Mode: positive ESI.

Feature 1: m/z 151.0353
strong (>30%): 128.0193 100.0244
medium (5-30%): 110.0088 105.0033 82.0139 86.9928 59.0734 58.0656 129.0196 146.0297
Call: Reads as magnesium adduct ion (MgC5H7N2O2+). This scan alone may not settle the call. (p = 0.77). Retention time: 5.6 min.

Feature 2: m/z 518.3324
strong (>30%): 297.0969 279.0859 [C14H15O6+] 353.1593 99.0440 [C5H7O2+]
medium (5-30%): 161.0597 [C10H9O2+] 171.0653 [C8H11O4+] 251.0917 [C13H15O5+] 183.0654 [C9H11O4+] 427.2331 205.0861 [C12H13O3+]
Call: Tentative composition C26H48NO9+. This scan alone may not settle the call. (p = 0.84). Retention time: 5.7 min.

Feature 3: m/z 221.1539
strong (>30%): 57.0704 [C4H9+ from *C(C)(C)C] 90.9768 119.0493 [C8H7O+ (loss of C6H14O)] 178.1226
medium (5-30%): 58.0657 165.0912 [C10H13O2+ from *C1=CC(=O)C=C(C(C)(C)C)C1=O] 163.0390 137.0598 [C8H9O2+ (loss of C6H12)] 203.0811 91.0542 [C7H7+ (loss of C7H14O2)]
Call: Likely 2,6-Di-tert-butyl-1,4-benzoquinone, CC(C)(C)C1=CC(=O)C=C(C(C)(C)C)C1=O (C14H20O2, [M+H]+). (p = 0.82). Retention time: 5.1 min.
Structure candidates for C14H20O2 [M+H]+, most likely first: 2,6-Di-tert-butyl-1,4-benzoquinone, CC(C)(C)C1=CC(=O)C=C(C(C)(C)C)C1=O: 0.82; CC(C)(C)C1=CC(=O)C(C(C)(C)C)=CC1=O: 0.07; not listed: 0.11

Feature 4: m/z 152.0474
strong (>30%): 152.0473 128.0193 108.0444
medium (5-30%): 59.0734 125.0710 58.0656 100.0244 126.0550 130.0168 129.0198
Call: Tentative composition C6H11KNO+. This ion alone may not settle the call. Retention time: 5.2 min.

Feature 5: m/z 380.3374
strong (>30%): 89.0598 195.1228 [C8H19O5+ (loss of C12H27N)] 133.0860
medium (5-30%): 177.1122 151.0966 [C6H15O4+] 196.1260 107.0703 [C4H11O3+]
weak (<5%): 90.0632
Call: [M+NH4]+ of C20H42O5; a weak lead is 3,6,9,12-Tetraoxatetracosan-1-ol, CCCCCCCCCCCCOCCOCCOCCOCCO or something close to it. Class: Organooxygen compounds. (p = 0.69). Retention time: 5.7 min.
Structure candidates for C20H42O5 [M+NH4]+, most likely first: 3,6,9,12-Tetraoxatetracosan-1-ol, CCCCCCCCCCCCOCCOCCOCCOCCO: 0.69; 2-[2-[2-(2-dodecan-2-yloxyethoxy)ethoxy]ethoxy]ethanol, CCCCCCCCCCC(C)OCCOCCOCCOCCO: 0.09; 2-[2-[2-(2-dodecan-3-yloxyethoxy)ethoxy]ethoxy]ethanol, CCCCCCCCCC(CC)OCCOCCOCCOCCO: 0.06; not listed: 0.16

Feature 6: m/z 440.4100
strong (>30%): 283.2634 [C18H35O2+ (loss of C9H19NO)] 340.3214 [C21H42NO2+ (loss of C6H12O)] 440.4099 [C27H54NO3+ precursor] 62.0605 [C2H8NO+] 102.0914 [C5H12NO+] 119.0855 [C9H11+]
medium (5-30%): 89.0598 90.9767 85.0649 [C5H9O+] 57.0704 [C4H9+]
Call: C27H54NO3+; most likely C27H53NO3 as [M+H]+. No structure assigned. (p = 0.84). Retention time: 5.5 min.

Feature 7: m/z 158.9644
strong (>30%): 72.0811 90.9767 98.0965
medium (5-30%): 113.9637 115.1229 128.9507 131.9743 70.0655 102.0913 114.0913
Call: Reads as inorganic or metal-containing ion. This scan alone may not settle the call. (p = 0.78). Retention time: 5.2 min.

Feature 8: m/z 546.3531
strong (>30%): 104.1070 [C5H14NO+]
medium (5-30%): 86.0966 [C5H12N+] 487.2810 [C23H45NaO7P+ (loss of C3H9N)] 90.9767 146.9819 [C2H5NaO4P+] 245.1487
weak (<5%): 341.3049 [C21H41O3+] 57.0704 [C4H9+] 105.1105 89.0598
Call: C26H54NNaO7P+; most likely C26H54NO7P as [M+Na]+. No structure assigned. Class: Glycerophospholipids. (p = 0.95). Retention time: 5.6 min.

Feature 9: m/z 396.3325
strong (>30%): 89.0598 [C4H9O2+] 133.0859 [C6H13O3+]
medium (5-30%): 57.0704 [C4H9+] 379.3059 [C20H43O6+ (loss of NH3)] 71.0859 [C5H11+] 239.1496 [C10H23O6+ (loss of C10H23N)] 85.1014 [C6H13+] 177.1120 [C8H17O4+] 74.0967
weak (<5%): 151.0966 [C6H15O4+]
Call: [M+NH4]+ of C20H42O6; a weak lead is 2-[2-[2-[2-(2-decoxyethoxy)ethoxy]ethoxy]ethoxy]ethanol, CCCCCCCCCCOCCOCCOCCOCCOCCO or something close to it. Class: Organooxygen compounds. (p = 0.52). Retention time: 5.2 min.
Structure candidates for C20H42O6 [M+NH4]+, most likely first: 2-[2-[2-[2-(2-decoxyethoxy)ethoxy]ethoxy]ethoxy]ethanol, CCCCCCCCCCOCCOCCOCCOCCOCCO: 0.52; CCCCC(C)CCCCOCCOCCOCCOCCOCCO: 0.06; CCCCCCC(C)CCOCCOCCOCCOCCOCCO: 0.05; CC(C)CCCCCCCOCCOCCOCCOCCOCCO: 0.04; CCCCCC(C)CCCOCCOCCOCCOCCOCCO: 0.04; not listed: 0.29

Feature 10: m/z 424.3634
strong (>30%): 89.0598 239.1490 [C10H23O6+ (loss of C12H27N)] 133.0859
medium (5-30%): 177.1122 240.1525 151.0965 [C6H15O4+]
weak (<5%): 134.0892 195.1228 90.0631
Call: Likely Laureth-5, CCCCCCCCCCCCOCCOCCOCCOCCOCCO or a close isomer (C22H46O6, [M+NH4]+). (p = 0.78). Retention time: 5.7 min.
Structure candidates for C22H46O6 [M+NH4]+, most likely first: Laureth-5, CCCCCCCCCCCCOCCOCCOCCOCCOCCO: 0.49; CCCCCCCCCCC(C)OCCOCCOCCOCCOCCO: 0.17; CCCCCCCCCC(CC)OCCOCCOCCOCCOCCO: 0.09; CCCCCCCC(CCCC)OCCOCCOCCOCCOCCO: 0.04; not listed: 0.21

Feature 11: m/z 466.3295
strong (>30%): 89.0598 283.1752 294.3157 [C20H40N+ (loss of C3H9O6P)] 133.0860 312.3265 [C20H42NO+ (loss of C3H7O5P)]
medium (5-30%): 448.3187 [C23H47NO5P+ (loss of H2O)] 177.1124 295.3195 466.3295 [C23H49NO6P+ precursor] 313.3293
Call: A weak lead: LPE O-18:1, C23H48NO6P, [M+H]+. (p = 0.63). Retention time: 5.7 min.

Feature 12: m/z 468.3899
strong (>30%): 89.0598 133.0860 283.1752 [C12H27O7+ (loss of C12H27N)]
medium (5-30%): 177.1122 284.1786
weak (<5%): 90.0631 195.1228 134.0892
Call: C24H54NO7+; most likely C24H50O7 as [M+NH4]+. No structure assigned. Class: Organooxygen compounds. (p = 0.84). Retention time: 5.7 min.
Structure candidates for C24H50O7 [M+NH4]+, most likely first: Hexaethylene glycol monododecyl ether, CCCCCCCCCCCCOCCOCCOCCOCCOCCOCCO: 0.38; CCCCCCCCCCC(C)OCCOCCOCCOCCOCCOCCO (in silico): 0.05; not listed: 0.57

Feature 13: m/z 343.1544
strong (>30%): 163.0755 [C10H11O2+ (loss of C10H12O3)] 105.0336 [C7H5O+]
medium (5-30%): 164.0788 74.0967 85.0286 [C4H5O2+] 88.0758 106.0369
weak (<5%): 80.9480 81.0700 [C6H9+] 89.0599
Call: [M+H]+ of C20H22O5; best candidate, uncertain: Di(propylene glycol) dibenzoate, CC(COCC(C)OC(=O)c1ccccc1)OC(=O)c1ccccc1. Class: Benzene and substituted derivatives. (p = 0.59). Retention time: 5.5 min.
Structure candidates for C20H22O5 [M+H]+, most likely first: Di(propylene glycol) dibenzoate, CC(COCC(C)OC(=O)c1ccccc1)OC(=O)c1ccccc1: 0.59; 2-(2-benzoyloxypropoxy)propyl benzoate, CC(COC(=O)c1ccccc1)OCC(C)OC(=O)c1ccccc1: 0.11; 3-(3-benzoyloxypropoxy)propyl benzoate, O=C(OCCCOCCCOC(=O)c1ccccc1)c1ccccc1: 0.10; 2-(1-benzoyloxypropan-2-yloxy)propyl benzoate, CC(COC(=O)c1ccccc1)OC(C)COC(=O)c1ccccc1: 0.09; not listed: 0.11

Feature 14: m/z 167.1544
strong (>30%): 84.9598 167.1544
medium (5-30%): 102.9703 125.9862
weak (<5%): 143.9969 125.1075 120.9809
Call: Tentative composition C10H19N2+. May be an in-source fragment. Some main peaks are unassigned, so the spectrum may be mixed. Retention time: 5.3 min.

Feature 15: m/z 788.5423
strong (>30%): 184.0734 [C5H15NO4P+]
medium (5-30%): 86.0965 [C5H12N+] 185.0768 124.9998 [C2H6O4P+]
weak (<5%): 60.0813 [C3H10N+] 81.0701 [C6H9+] 95.0855
Call: Probably PS 36:2, C42H78NO10P, as [M+H]+. (p = 0.86). Retention time: 5.6 min.

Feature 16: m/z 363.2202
strong (>30%): 73.0287 [C3H5O2+] 105.0005 [C3H5O2S+] 57.0704 [C4H9+] 71.0859 [C5H11+] 85.1013 [C6H13+]
medium (5-30%): 177.0216 [C6H9O4S+ (loss of C12H26O)] 90.9767 55.0184 [C3H3O+] 158.9641
weak (<5%): 149.0234
Call: Tentative composition C18H35O5S+. (p = 0.80). Retention time: 5.4 min.
Structure candidates for C18H34O5S [M+H]+, most likely first: CCCCCCCCCCCCOC(=O)CCS(=O)CCC(=O)O (in silico): 0.17; not listed: 0.83

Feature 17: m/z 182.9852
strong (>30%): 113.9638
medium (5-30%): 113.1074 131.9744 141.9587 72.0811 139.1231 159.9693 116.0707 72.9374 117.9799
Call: Reads as inorganic or metal-containing ion. (p = 0.80). Retention time: 5.4 min.

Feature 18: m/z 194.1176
strong (>30%): 194.1176 [C11H16NO2+ precursor] 135.0441 [C8H7O2+ (loss of C3H9N)]
medium (5-30%): 89.0598 58.0656 [C3H8N+ (loss of C8H8O2)] 135.1169 [C10H15+ (loss of CHNO2)] 133.0860
weak (<5%): 149.9618 149.0592 [C9H9O2+ (loss of C2H7N)] 176.0923 126.9719
Call: Tentative composition C11H16NO2+. (p = 0.66). Retention time: 5.4 min.
Structure candidates for C11H16NO2 [M]+, most likely first: (3-carboxyphenyl)methyl-trimethylazanium, C[N+](C)(C)Cc1cccc(C(=O)O)c1: 0.42; (4-carboxyphenyl)methyl-trimethylazanium, C[N+](C)(C)Cc1ccc(C(=O)O)cc1: 0.05; not listed: 0.53

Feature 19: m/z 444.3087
strong (>30%): 199.0730 [C6H16O5P+] 299.1617 [C12H28O6P+ (loss of C8H19NO)] 57.0704 [C4H9+]
medium (5-30%): 399.2506 [C18H40O7P+ (loss of C2H7N)] 83.0857 [C6H11+] 101.0962 [C6H13O+] 143.0104 [C2H8O5P+] 55.0547 [C4H7+] 74.0968 300.1651
Call: C20H47NO7P+; most likely C20H43O7P as [M+NH4]+. No structure assigned. Class: Organic phosphoric acids and derivatives. (p = 0.87). Retention time: 5.4 min.

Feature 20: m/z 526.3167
strong (>30%): 184.0734 [C5H15NO4P+] 104.1070 [C5H14NO+] 341.3052 [C21H41O3+ (loss of C3H8NO6P)]
medium (5-30%): 185.0768 105.1104 88.0394 [C3H6NO2+] 86.0966 [C5H12N+] 155.0103 [C3H8O5P+] 106.0500 [C3H8NO3+] 342.3093
Call: A weak lead: LPS 18:0, C24H48NO9P, [M+H]+. (p = 0.66). Retention time: 5.5 min.

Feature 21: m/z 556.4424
strong (>30%): 89.0598 [C4H9O2+] 133.0859 [C6H13O3+]
medium (5-30%): 177.1121 [C8H17O4+] 371.2274 [C16H35O9+ (loss of C12H27N)]
weak (<5%): 90.0631 87.0441 134.0893
Call: Likely Octaethylene glycol monododecyl ether, CCCCCCCCCCCCOCCOCCOCCOCCOCCOCCOCCOCCO or a close isomer (C28H58O9, [M+NH4]+). (p = 0.74). Retention time: 5.6 min.
Structure candidates for C28H58O9 [M+NH4]+, most likely first: Octaethylene glycol monododecyl ether, CCCCCCCCCCCCOCCOCCOCCOCCOCCOCCOCCOCCO: 0.74; not listed: 0.26

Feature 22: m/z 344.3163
strong (>30%): 88.0758 [C4H10NO+] 283.2631 [C18H35O2+ (loss of C2H7NO)] 344.3159 [C20H42NO3+ precursor]
medium (5-30%): 106.0863 [C4H12NO2+] 70.0655 [C4H8N+] 284.2663 161.0296 282.2787 [C18H36NO+ (loss of C2H6O2)]
weak (<5%): 80.9480 327.0778
Call: [M+H]+ of C20H41NO3; a weak lead is N,N-bis(2-hydroxyethyl)hexadecanamide, CCCCCCCCCCCCCCCC(=O)N(CCO)CCO or something close to it. Class: Fatty Acyls. (p = 0.64). Retention time: 5.2 min.
Structure candidates for C20H41NO3 [M+H]+, most likely first: N,N-bis(2-hydroxyethyl)hexadecanamide, CCCCCCCCCCCCCCCC(=O)N(CCO)CCO: 0.64; 2-(2-hydroxyethylamino)ethyl hexadecanoate, CCCCCCCCCCCCCCCC(=O)OCCNCCO (in silico): 0.04; not listed: 0.32

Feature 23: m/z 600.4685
strong (>30%): 89.0598 [C4H9O2+] 133.0860 [C6H13O3+]
medium (5-30%): 177.1123 [C8H17O4+] 415.2537 [C18H39O10+ (loss of C12H27N)] 87.0442 [C4H7O2+]
weak (<5%): 90.0631 134.0894
Call: Likely Polidocanol, CCCCCCCCCCCCOCCOCCOCCOCCOCCOCCOCCOCCOCCO or a close isomer (C30H62O10, [M+NH4]+). Class: Organooxygen compounds. (p = 0.86). Retention time: 5.6 min.
Structure candidates for C30H62O10 [M+NH4]+, most likely first: Polidocanol, CCCCCCCCCCCCOCCOCCOCCOCCOCCOCCOCCOCCOCCO: 0.86; not listed: 0.14

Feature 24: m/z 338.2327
strong (>30%): 293.1747 [C17H25O4+ (loss of C2H7N)]
medium (5-30%): 294.1784 237.1122 [C13H17O4+ (loss of C6H15N)] 57.0704 [C4H9+] 191.1066 [C12H15O2+ (loss of C7H17NO2)]
weak (<5%): 149.1325 [C11H17+ (loss of C8H15NO4)] 219.1017 251.1279 173.0960
Call: Tentative composition C19H32NO4+. This scan alone may not settle the call. (p = 0.77). Retention time: 5.4 min.

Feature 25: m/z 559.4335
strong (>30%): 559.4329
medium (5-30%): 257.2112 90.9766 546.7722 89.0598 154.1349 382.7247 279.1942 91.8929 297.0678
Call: The ion is C33H60NaO5+. This ion alone may not settle the call. Retention time: 5.6 min.

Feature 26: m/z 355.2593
strong (>30%): 208.0969 180.1020 [C10H14NO2+ (loss of C9H21NO2)] 226.1075 [C11H16NO4+ (loss of C8H19N)]
medium (5-30%): 162.0914 [C10H12NO+ (loss of C9H23NO3)] 209.1003 152.1071 [C9H14NO+] 107.0856 [C8H11+] 153.0912 [C9H13O2+] 135.0805 [C9H11O+] 264.1595
Call: C19H35N2O4+; most likely C19H31NO4 as [M+NH4]+. No structure assigned. (p = 0.90). Retention time: 5.7 min.

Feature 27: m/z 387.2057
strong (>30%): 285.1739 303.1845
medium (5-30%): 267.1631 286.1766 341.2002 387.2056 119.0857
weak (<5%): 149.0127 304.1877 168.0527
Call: Neutral losses: CH2O2 to 341.2002. By mass alone: 119.0857 C9H11+. Ranked ion formulas (unconfirmed): C17H31N4O4S+ 0.20. Retention time: 5.7 min.

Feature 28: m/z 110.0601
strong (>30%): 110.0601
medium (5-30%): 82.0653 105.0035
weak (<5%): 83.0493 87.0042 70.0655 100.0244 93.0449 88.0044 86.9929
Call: The ion is C6H8NO+. Retention time: 5.4 min.

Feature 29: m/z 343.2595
strong (>30%): 196.0969 214.1075 [C10H16NO4+ (loss of C8H19N)] 168.1021 [C9H14NO2+ (loss of C9H21NO2)]
medium (5-30%): 122.0965 [C8H12N+] 141.0911 [C8H13O2+] 163.0754 [C10H11O2+ (loss of C8H24N2O2)] 136.0759 [C8H10NO+] 150.0914 [C9H12NO+ (loss of C9H23NO3)] 252.1595 105.0335 [C7H5O+]
Call: C18H35N2O4+; most likely C18H31NO4 as [M+NH4]+. No structure assigned. (p = 0.99). Retention time: 5.5 min.

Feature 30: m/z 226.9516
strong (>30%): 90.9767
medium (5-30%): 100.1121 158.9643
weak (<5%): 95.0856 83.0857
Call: Reads as salt cluster ion (C3H3O6Na4+). (p = 0.97). Retention time: 5.4 min.

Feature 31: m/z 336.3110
strong (>30%): 151.0966 [C6H15O4+ (loss of C12H27N)] 89.0598
medium (5-30%): 133.0860 152.0998
weak (<5%): 208.0972 107.0704
Call: Likely Triethylene Glycol Monododecyl Ether, CCCCCCCCCCCCOCCOCCOCCO or a close isomer (C18H38O4, [M+NH4]+). Class: Organooxygen compounds. (p = 0.78). Retention time: 5.7 min.
Structure candidates for C18H38O4 [M+NH4]+, most likely first: Triethylene Glycol Monododecyl Ether, CCCCCCCCCCCCOCCOCCOCCO: 0.78; 2-[2-(2-dodecan-2-yloxyethoxy)ethoxy]ethanol, CCCCCCCCCCC(C)OCCOCCOCCO: 0.05; 2-[2-(2-dodecan-3-yloxyethoxy)ethoxy]ethanol, CCCCCCCCCC(CC)OCCOCCOCCO: 0.04; not listed: 0.13

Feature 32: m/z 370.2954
strong (>30%): 161.0296
medium (5-30%): 261.2216 [C18H29O+ (loss of C3H11NO3)] 81.0701 [C6H9+] 95.0855 [C7H11+] 119.0855 [C9H11+] 67.0546 [C5H7+] 121.1012 [C9H13+] 109.1013 [C8H13+] 93.0700 [C7H9+] 135.1170 [C10H15+]
Call: The ion is C21H40NO4+. (p = 1.00). Retention time: 5.7 min.

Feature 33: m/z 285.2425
strong (>30%): 285.2424 [C17H33O3+ precursor] 80.9481 57.0704 [C4H9+] 71.0859 [C5H11+]
medium (5-30%): 95.0855 [C7H11+ (loss of C10H22O3)] 81.0700 [C6H9+] 109.1013 [C8H13+ (loss of C9H20O3)] 85.1013 [C6H13+] 82.9451 83.0857 [C6H11+]
Call: A weak lead: MG 14:0, C17H34O4, [M+H-H2O]+. (p = 0.64). Retention time: 5.7 min.

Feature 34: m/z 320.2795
strong (>30%): 285.2425 [C17H33O3+ (loss of H2O + NH3)] 95.0856 [C7H11+] 71.0858 [C5H11+] 57.0704 [C4H9+] 211.2056 [C14H27O+ (loss of C3H11NO3)]
medium (5-30%): 286.2457 109.1012 [C8H13+] 89.0598 85.1013 [C6H13+] 81.0701 [C6H9+]
Call: C17H38NO4+; most likely C17H34O4 as [M+NH4]+. No structure assigned. Class: Glycerolipids. (p = 0.98). Retention time: 5.7 min.

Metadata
Source: Homo sapiens
Acquired on: Q Exactive
Material: human milk
Repository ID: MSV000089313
